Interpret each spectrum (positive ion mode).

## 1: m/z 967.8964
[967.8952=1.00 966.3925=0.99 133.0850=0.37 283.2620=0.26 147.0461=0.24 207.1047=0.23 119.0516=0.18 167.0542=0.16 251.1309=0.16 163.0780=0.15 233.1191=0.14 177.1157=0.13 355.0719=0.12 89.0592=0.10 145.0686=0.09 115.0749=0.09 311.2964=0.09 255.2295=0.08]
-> Low-mass fragments fit 89.0592 C4H9O2+. Retention time: 8.9 min.

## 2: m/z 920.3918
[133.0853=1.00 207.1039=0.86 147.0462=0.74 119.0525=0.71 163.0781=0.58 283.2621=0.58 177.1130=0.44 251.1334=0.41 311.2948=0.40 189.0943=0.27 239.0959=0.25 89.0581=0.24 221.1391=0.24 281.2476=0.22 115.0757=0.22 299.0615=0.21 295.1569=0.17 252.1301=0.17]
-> Low-mass fragments fit 115.0757 C6H11O2+. Retention time: 9.1 min.

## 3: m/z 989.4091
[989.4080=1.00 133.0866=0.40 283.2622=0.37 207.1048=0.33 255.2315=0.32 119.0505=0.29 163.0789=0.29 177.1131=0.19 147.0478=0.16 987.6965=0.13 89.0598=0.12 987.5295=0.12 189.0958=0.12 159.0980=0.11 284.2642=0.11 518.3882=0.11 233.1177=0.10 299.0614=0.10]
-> Low-mass fragments fit 89.0598 C4H9O2+. Commonly read as 89.0598 (polyethylene glycol unit), though other structures fit. Retention time: 8.7 min.

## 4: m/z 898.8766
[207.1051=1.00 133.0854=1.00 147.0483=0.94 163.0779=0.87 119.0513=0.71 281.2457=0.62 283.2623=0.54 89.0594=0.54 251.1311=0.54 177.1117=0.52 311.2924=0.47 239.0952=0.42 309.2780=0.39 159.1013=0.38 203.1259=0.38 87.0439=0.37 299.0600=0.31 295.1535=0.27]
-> Low-mass fragments fit 89.0594 C4H9O2+, 87.0439 C4H7O2+. Commonly read as 89.0594 (polyethylene glycol unit), though other structures fit. Retention time: 9.2 min.

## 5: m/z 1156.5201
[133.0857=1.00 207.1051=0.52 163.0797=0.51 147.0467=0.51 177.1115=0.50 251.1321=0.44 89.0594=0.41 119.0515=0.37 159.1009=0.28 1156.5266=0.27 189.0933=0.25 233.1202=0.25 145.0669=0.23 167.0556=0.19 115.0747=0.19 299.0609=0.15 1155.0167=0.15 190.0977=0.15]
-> Low-mass fragments fit 89.0594 C4H9O2+. Commonly read as 89.0594 (polyethylene glycol unit), though other structures fit. Retention time: 9.8 min.

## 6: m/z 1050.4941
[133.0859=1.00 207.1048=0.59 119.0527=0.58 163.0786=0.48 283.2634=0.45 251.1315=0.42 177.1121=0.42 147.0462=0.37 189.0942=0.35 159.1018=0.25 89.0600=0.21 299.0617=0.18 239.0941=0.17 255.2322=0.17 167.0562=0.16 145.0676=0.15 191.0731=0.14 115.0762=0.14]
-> Low-mass fragments fit 115.0762 C6H11O2+, 89.0600 C4H9O2+. Commonly read as 89.0600 (polyethylene glycol unit), though other structures fit. Retention time: 9.7 min.

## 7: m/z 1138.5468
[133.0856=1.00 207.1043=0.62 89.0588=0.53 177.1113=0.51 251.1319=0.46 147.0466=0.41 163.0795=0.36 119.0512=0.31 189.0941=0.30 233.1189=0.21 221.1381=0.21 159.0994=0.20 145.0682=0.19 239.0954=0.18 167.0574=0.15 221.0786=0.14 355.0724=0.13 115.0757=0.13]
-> Low-mass fragments fit 115.0757 C6H11O2+, 89.0588 C4H9O2+. Commonly read as 89.0588 (polyethylene glycol unit), though other structures fit. Retention time: 9.6 min.

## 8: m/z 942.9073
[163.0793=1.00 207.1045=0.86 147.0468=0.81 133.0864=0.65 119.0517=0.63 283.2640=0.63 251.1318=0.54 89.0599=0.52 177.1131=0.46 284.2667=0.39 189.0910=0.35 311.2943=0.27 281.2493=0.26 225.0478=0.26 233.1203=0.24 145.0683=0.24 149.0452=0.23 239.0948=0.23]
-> Low-mass fragments fit 89.0599 C4H9O2+. Commonly read as 89.0599 (polyethylene glycol unit), though other structures fit. Retention time: 8.8 min.

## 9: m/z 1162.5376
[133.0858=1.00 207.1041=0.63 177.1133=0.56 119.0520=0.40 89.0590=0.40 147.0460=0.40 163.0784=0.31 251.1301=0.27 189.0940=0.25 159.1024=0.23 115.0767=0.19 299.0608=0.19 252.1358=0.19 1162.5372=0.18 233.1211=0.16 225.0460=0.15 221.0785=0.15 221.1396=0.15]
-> Low-mass fragments fit 159.1024 C8H15O3+, 89.0590 C4H9O2+. Commonly read as 89.0590 (polyethylene glycol unit), though other structures fit. Retention time: 9.6 min.

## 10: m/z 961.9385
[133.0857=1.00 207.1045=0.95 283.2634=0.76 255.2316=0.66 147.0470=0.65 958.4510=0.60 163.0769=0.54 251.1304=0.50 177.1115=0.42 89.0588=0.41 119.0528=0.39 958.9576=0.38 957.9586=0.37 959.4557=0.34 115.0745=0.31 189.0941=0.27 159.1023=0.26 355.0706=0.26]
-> Low-mass fragments fit 159.1023 C8H15O3+, 89.0588 C4H9O2+. Commonly read as 89.0588 (polyethylene glycol unit), though other structures fit. Retention time: 8.9 min.

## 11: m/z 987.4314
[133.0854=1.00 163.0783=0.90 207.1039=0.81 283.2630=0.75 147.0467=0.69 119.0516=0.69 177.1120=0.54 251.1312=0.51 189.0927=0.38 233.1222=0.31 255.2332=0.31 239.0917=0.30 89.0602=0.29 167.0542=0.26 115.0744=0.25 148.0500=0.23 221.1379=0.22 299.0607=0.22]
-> Low-mass fragments fit 89.0602 C4H9O2+. Commonly read as 89.0602 (polyethylene glycol unit), though other structures fit. Retention time: 8.7 min.

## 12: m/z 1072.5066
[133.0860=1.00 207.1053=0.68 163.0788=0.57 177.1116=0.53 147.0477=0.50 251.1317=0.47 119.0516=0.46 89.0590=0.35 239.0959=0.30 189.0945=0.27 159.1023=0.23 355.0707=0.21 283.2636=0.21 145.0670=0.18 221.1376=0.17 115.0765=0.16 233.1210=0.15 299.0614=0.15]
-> Low-mass fragments fit 159.1023 C8H15O3+, 89.0590 C4H9O2+. Commonly read as 89.0590 (polyethylene glycol unit), though other structures fit. Retention time: 9.7 min.

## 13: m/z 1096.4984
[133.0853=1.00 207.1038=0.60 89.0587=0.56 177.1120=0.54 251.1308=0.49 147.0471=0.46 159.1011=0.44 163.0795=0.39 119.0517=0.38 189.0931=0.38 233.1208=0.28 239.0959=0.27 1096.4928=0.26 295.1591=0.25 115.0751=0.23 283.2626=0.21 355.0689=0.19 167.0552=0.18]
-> Unassigned. Retention time: 9.6 min.

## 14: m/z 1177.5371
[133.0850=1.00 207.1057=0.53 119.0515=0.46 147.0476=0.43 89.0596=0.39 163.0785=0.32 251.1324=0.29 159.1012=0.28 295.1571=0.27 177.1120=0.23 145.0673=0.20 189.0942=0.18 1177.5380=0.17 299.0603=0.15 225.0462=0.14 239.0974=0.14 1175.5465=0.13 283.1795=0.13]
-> Low-mass fragments fit 89.0596 C4H9O2+. Commonly read as 89.0596 (polyethylene glycol unit), though other structures fit. Retention time: 9.8 min.

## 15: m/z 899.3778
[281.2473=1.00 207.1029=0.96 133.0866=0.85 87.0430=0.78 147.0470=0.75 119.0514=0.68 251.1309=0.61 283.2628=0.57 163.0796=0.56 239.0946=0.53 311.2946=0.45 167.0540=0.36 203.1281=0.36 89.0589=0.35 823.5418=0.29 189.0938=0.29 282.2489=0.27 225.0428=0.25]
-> Low-mass fragments fit 89.0589 C4H9O2+. Commonly read as 89.0589 (polyethylene glycol unit), though other structures fit. Retention time: 9.2 min.

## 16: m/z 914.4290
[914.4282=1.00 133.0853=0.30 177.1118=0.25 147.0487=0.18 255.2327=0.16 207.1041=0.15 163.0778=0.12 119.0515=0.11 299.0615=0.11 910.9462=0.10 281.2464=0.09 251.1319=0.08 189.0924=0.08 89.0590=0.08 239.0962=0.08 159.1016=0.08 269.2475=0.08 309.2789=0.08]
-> Low-mass fragments fit 89.0590 C4H9O2+. Commonly read as 89.0590 (polyethylene glycol unit), though other structures fit. Retention time: 8.9 min.

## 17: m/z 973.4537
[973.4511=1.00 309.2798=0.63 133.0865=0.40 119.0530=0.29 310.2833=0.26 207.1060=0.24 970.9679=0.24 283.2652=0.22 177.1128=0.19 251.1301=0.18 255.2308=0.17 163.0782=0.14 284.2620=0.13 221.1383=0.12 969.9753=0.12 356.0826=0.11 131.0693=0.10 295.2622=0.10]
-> Not annotated. Retention time: 9.4 min.

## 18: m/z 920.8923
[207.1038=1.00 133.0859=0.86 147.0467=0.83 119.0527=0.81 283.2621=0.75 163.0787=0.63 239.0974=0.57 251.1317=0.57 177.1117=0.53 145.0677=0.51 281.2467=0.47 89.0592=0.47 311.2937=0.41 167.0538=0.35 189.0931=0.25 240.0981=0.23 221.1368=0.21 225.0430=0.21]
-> Low-mass fragments fit 89.0592 C4H9O2+. Commonly read as 89.0592 (polyethylene glycol unit), though other structures fit. Retention time: 9.1 min.

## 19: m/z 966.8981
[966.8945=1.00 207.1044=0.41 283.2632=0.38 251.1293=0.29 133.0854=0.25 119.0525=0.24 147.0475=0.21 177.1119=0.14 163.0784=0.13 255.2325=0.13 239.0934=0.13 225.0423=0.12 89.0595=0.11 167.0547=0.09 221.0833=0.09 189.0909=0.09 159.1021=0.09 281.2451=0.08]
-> Low-mass fragments fit 159.1021 C8H15O3+, 89.0595 C4H9O2+. Commonly read as 89.0595 (polyethylene glycol unit), though other structures fit. Retention time: 8.9 min.

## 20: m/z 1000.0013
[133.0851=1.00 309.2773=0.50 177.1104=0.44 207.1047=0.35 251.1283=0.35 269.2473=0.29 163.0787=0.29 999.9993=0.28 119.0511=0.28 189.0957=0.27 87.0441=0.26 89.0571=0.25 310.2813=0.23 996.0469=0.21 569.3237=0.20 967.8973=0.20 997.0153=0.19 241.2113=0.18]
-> Low-mass fragments fit 87.0441 C4H7O2+. Retention time: 8.9 min.

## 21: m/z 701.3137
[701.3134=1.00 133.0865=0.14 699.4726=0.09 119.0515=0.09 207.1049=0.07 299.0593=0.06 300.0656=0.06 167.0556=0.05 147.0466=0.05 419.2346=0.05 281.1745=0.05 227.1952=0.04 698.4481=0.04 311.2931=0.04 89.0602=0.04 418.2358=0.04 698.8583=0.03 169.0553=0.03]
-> Low-mass fragments fit 89.0602 C4H9O2+. Commonly read as 89.0602 (polyethylene glycol unit), though other structures fit. Retention time: 8.6 min.

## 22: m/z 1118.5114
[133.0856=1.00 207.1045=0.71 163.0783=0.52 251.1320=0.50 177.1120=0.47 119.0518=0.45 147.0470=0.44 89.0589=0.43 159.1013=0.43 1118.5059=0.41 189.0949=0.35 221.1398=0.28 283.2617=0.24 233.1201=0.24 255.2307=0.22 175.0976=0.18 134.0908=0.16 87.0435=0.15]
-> Low-mass fragments fit 89.0589 C4H9O2+, 87.0435 C4H7O2+. Commonly read as 89.0589 (polyethylene glycol unit), though other structures fit. Retention time: 9.6 min.

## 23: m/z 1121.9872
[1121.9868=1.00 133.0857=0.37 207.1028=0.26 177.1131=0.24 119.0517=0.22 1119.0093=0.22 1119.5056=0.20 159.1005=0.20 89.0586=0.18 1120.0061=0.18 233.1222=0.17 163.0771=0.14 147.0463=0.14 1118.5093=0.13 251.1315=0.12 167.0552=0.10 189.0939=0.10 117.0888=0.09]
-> No confident match or formula. Retention time: 9.6 min.

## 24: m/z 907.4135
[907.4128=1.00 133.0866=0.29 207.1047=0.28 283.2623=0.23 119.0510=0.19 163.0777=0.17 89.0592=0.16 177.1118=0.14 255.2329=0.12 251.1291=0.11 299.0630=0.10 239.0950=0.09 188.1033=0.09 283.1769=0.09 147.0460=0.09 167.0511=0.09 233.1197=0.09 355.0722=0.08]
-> Low-mass fragments fit 89.0592 C4H9O2+. Commonly read as 89.0592 (polyethylene glycol unit), though other structures fit. Retention time: 9.4 min.

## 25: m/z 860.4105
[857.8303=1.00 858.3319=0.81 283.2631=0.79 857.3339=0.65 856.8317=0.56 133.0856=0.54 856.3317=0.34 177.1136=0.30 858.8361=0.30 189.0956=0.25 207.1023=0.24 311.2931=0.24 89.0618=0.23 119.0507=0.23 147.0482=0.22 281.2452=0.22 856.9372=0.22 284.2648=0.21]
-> Unassigned. Retention time: 9.5 min.

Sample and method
Sample origin: Homo sapiens
MS platform: maXis
Side: Left
Treatment: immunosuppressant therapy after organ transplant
Material: face skin swab
Method: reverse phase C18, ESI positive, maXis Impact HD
Clinical group: transplant recipients, chronic illness
Extract: methanol 100%
Time: lab visit
Title: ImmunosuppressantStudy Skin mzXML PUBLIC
